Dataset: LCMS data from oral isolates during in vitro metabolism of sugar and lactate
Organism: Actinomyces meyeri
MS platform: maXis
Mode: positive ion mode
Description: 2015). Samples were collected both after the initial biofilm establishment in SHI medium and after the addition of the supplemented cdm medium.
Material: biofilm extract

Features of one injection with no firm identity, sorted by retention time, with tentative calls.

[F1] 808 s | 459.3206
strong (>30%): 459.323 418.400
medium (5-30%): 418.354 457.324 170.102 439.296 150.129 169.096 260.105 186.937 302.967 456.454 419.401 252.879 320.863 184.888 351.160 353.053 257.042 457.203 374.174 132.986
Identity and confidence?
Low-mass fragments fit 150.129 C10H16N+.

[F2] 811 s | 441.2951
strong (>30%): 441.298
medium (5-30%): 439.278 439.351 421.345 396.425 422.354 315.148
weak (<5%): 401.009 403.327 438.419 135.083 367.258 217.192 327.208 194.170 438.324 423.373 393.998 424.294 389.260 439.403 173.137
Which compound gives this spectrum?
Ion formula probably C26H42NaO4+. Another ion of the same compound would help confirm this.

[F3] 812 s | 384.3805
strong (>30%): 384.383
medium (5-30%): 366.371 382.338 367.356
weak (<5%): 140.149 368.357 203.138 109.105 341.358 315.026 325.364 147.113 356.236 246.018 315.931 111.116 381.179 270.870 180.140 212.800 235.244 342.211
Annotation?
Ion formula probably C24H50NO2+. This scan alone may not settle the call.
